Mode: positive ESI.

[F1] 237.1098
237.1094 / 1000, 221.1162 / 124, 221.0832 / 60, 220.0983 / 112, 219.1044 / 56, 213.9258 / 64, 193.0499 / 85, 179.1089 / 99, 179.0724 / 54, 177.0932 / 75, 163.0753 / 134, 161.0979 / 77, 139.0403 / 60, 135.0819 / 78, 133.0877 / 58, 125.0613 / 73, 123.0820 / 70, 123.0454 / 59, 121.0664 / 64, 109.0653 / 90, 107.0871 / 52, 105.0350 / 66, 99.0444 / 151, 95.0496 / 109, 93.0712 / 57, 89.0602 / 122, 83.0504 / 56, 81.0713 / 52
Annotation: Fragments with one fitting formula: 109.0653 C7H9O+, 99.0444 C5H7O2+, 95.0496 C6H7O+, 89.0602 C4H9O2+. Possible markers: 89.0602 (polyethylene glycol unit). Observed at 1.6 min.

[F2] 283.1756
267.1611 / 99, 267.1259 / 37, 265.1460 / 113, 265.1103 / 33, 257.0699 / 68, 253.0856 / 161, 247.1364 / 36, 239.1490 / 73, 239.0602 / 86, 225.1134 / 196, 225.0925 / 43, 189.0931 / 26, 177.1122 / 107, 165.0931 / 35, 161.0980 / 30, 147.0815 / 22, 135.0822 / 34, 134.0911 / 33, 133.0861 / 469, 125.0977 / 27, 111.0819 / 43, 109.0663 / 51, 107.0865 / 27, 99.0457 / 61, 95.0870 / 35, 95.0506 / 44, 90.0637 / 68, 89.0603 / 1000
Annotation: [M+H]+ of C12H26O7, probably Hexaethylene glycol, OCCOCCOCCOCCOCCOCCO. Class: Organooxygen compounds. This scan alone may not settle the call. Observed at 1.7 min.
Ranked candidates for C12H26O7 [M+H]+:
Hexaethylene glycol, OCCOCCOCCOCCOCCOCCO (0.79)
something else (0.21)
Peaks:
89.0603: C4H9O2+ (piece *CCOCCO)
133.0861: C6H13O3+ (piece *CCOCCOCCO)
177.1122: C8H17O4+ (piece *CCOCCOCCOCCO)
239.1490: C10H23O6+ (loss of C2H4O)

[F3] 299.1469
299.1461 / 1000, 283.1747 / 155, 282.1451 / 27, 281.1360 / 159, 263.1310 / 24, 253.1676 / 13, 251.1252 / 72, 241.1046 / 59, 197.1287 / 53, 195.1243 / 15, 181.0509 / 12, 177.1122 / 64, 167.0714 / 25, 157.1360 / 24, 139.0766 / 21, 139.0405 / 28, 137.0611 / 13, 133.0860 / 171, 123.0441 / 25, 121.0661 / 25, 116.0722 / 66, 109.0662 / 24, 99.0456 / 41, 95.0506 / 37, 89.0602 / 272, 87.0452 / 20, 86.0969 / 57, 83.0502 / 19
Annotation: Mass differences fit H2O to 281.1360. Fragments with one fitting formula: 133.0860 C6H13O3+, 89.0602 C4H9O2+, 86.0969 C5H12N+. Possible markers: 133.0860 (polyethylene glycol unit), 89.0602 (polyethylene glycol unit), 86.0969 (leucine or isoleucine immonium). Observed at 1.7 min.

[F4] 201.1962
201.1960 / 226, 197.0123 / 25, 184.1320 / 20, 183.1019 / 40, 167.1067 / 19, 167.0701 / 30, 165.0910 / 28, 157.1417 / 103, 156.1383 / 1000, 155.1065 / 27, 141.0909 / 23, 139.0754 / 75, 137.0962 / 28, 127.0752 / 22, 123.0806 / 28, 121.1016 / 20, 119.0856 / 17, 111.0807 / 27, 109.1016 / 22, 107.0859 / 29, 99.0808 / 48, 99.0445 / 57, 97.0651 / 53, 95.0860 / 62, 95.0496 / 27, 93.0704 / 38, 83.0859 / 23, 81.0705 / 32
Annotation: Ion C11H25N2O+, likely [M+H]+ of C11H24N2O; structure open. Observed at 1.7 min.
Ranked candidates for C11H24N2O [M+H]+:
N-[3-(dimethylamino)propyl]hexanamide, CCCCCC(=O)NCCCN(C)C (0.15)
something else (0.85)
Peaks:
95.0860: C7H11+
97.0651: C6H9O+
99.0808: C6H11O+
156.1383: C9H18NO+ (loss of C2H7N)
201.1960: precursor

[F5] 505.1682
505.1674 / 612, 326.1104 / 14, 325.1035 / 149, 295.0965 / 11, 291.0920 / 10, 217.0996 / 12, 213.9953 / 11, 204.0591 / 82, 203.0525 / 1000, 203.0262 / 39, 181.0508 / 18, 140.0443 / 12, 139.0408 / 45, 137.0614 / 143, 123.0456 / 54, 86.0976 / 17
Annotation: [M+Na]+ of C23H30O11; a weak lead is Hovetrichoside A, COc1cc(C(CO)C(OC2OC(CO)C(O)C(O)C2O)c2ccc(O)c(OC)c2)ccc1O or something close to it. Class: Stilbenes. Observed at 1.7 min.
Ranked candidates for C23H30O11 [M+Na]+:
Hovetrichoside A, COc1cc(C(CO)C(OC2OC(CO)C(O)C(O)C2O)c2ccc(O)c(OC)c2)ccc1O (0.62)
something else (0.38)
Peaks:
203.0525: C6H12NaO6+
325.1035: C17H18NaO5+
505.1674: precursor

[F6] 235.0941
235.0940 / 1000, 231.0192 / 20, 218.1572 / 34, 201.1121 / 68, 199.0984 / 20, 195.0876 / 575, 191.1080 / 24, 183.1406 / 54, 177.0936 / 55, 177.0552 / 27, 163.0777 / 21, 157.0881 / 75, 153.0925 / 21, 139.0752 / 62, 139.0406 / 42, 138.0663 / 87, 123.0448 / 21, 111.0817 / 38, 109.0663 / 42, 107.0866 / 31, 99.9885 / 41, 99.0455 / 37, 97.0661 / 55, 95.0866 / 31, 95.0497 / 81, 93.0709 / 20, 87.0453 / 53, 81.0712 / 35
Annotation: Composition C11H16NaO4+; not identified further. This scan alone may not settle the call. Observed at 1.7 min.

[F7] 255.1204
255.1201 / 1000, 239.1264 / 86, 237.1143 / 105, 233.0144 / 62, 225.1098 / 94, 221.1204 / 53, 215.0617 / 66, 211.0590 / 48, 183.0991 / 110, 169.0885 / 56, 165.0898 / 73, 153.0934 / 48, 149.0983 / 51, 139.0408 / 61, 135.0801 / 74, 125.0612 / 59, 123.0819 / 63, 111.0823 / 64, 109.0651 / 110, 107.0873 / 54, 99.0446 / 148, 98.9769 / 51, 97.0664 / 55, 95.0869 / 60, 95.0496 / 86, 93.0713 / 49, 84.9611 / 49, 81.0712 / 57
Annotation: Tentative composition C11H20NaO5+. Another ion of the same compound would help confirm this. Observed at 1.7 min.

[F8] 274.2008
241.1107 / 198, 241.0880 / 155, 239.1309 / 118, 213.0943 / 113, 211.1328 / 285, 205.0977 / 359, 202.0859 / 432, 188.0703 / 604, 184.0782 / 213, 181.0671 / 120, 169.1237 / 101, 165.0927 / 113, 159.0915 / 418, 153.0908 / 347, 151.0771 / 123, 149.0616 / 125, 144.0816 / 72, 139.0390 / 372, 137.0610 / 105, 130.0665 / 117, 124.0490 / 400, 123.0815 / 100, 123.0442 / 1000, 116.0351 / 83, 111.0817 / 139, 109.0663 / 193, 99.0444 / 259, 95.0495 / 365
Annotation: Tentative composition C14H28NO4+. This scan alone may not settle the call. Much of the strong signal is not assigned to this ion. Observed at 1.7 min.

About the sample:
Listed for the study as a whole: Homo sapiens, environmental samples
MS platform: Orbitrap (Q-Exactive)
Preparation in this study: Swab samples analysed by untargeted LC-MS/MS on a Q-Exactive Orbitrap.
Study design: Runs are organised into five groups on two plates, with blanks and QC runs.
Material: swab
